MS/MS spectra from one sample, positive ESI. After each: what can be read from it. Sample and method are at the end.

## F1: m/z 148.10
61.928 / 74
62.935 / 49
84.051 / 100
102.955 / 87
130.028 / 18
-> Likely inorganic or metal-containing ion. A better scan would help confirm this. (p = 0.78). Observed at 16.8 min.

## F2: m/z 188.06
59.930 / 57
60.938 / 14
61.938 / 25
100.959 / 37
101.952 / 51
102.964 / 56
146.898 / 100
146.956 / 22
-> Likely inorganic or metal-containing ion. (p = 0.80). Observed at 16.7 min.

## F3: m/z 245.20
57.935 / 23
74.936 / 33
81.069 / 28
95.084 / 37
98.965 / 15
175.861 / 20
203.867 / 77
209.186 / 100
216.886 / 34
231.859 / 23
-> Likely inorganic or metal-containing ion. A better scan would help confirm this. (p = 0.78). Observed at 16.8 min.

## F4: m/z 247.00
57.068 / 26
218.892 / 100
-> Likely inorganic or metal-containing ion. A better scan would help confirm this. (p = 0.78). Observed at 16.7 min.

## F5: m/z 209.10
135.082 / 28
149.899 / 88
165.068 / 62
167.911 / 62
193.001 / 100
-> Likely inorganic or metal-containing ion. A better scan would help confirm this. (p = 0.78). Observed at 16.8 min.

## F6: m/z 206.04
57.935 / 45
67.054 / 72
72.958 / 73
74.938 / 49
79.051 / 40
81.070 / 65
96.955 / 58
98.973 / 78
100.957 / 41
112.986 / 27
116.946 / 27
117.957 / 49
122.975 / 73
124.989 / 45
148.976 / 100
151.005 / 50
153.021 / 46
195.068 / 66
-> Formula: undetermined. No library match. Observed at 16.7 min.

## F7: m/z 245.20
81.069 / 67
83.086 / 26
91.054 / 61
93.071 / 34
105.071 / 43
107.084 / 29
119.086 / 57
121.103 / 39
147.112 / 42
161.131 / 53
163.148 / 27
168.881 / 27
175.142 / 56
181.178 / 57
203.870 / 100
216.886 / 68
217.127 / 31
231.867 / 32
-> Likely inorganic or metal-containing ion. A better scan would help confirm this. (p = 0.78). Observed at 16.7 min.

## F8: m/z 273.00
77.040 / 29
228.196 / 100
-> Likely inorganic or metal-containing ion. A better scan would help confirm this. (p = 0.78). Observed at 16.7 min.

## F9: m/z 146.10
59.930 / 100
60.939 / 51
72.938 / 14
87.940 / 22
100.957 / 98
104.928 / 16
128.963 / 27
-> Likely inorganic or metal-containing ion. (p = 0.80). Observed at 16.8 min.

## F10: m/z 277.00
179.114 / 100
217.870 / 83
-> Likely inorganic or metal-containing ion. A better scan would help confirm this. (p = 0.78). Observed at 16.7 min.

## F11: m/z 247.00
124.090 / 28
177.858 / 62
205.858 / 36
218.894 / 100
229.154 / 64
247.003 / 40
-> Likely inorganic or metal-containing ion. (p = 0.80). Observed at 16.8 min.

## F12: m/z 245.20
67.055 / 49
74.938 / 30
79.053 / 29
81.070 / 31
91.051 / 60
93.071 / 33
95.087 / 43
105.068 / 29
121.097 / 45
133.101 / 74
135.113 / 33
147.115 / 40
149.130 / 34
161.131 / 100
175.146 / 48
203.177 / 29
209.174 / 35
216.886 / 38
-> Likely inorganic or metal-containing ion. A better scan would help confirm this. (p = 0.78). Observed at 16.7 min.

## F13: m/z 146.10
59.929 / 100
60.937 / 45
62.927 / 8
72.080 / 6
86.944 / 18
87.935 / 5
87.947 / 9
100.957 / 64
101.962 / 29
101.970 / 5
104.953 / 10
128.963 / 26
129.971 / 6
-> Likely inorganic or metal-containing ion. (p = 0.80). Observed at 16.7 min.

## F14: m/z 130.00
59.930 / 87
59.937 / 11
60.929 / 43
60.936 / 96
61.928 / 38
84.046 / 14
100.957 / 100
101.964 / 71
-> Likely inorganic or metal-containing ion. (p = 0.80). Observed at 16.8 min.

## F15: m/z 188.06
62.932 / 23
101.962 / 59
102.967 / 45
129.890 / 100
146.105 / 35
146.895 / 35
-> Likely inorganic or metal-containing ion. (p = 0.80). Observed at 16.8 min.

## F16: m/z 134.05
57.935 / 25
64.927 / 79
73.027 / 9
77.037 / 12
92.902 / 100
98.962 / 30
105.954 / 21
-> Likely inorganic or metal-containing ion. (p = 0.80). Observed at 16.8 min.

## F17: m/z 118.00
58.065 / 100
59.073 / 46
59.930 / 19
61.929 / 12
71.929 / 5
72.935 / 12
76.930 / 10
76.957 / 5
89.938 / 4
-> Likely inorganic or metal-containing ion. A better scan would help confirm this. (p = 0.78). Observed at 16.7 min.

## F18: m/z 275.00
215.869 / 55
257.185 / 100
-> Likely inorganic or metal-containing ion. A better scan would help confirm this. (p = 0.78). Observed at 16.7 min.

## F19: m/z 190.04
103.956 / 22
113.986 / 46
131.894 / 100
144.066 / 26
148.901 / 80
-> Likely inorganic or metal-containing ion. A better scan would help confirm this. (p = 0.78). Observed at 16.7 min.

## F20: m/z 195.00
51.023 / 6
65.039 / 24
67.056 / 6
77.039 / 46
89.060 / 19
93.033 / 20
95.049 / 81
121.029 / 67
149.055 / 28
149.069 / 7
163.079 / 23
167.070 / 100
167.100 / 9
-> Formula: undetermined. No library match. Observed at 16.8 min.

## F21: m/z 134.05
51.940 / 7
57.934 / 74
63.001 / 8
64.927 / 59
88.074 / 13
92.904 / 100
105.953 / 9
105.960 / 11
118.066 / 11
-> Likely inorganic or metal-containing ion. A better scan would help confirm this. (p = 0.78). Observed at 16.7 min.

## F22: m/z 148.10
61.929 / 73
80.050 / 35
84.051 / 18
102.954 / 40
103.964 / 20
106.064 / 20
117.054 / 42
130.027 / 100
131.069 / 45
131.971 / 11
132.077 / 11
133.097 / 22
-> Likely inorganic or metal-containing ion. A better scan would help confirm this. (p = 0.78). Observed at 16.7 min.

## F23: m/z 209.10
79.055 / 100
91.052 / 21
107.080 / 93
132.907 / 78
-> Likely inorganic or metal-containing ion. A better scan would help confirm this. (p = 0.78). Observed at 16.7 min.

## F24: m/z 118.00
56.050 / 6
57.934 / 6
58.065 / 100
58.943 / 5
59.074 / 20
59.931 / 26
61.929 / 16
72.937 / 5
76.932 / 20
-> Likely inorganic or metal-containing ion. A better scan would help confirm this. (p = 0.78). Observed at 16.8 min.

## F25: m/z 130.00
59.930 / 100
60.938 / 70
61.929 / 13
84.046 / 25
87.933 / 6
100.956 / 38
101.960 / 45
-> Likely inorganic or metal-containing ion. (p = 0.80). Observed at 16.7 min.

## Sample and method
Organism or sample type: Mus musculus
MS platform: ABI Sciex 5600 TripleTOF
Preparation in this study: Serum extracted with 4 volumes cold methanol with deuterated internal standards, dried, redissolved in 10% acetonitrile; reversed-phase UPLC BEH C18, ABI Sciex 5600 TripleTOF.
Genotype: Ahr heterozygous (Ahr+/-)
Material: serum
Treatment: none (chow diet)
Sample: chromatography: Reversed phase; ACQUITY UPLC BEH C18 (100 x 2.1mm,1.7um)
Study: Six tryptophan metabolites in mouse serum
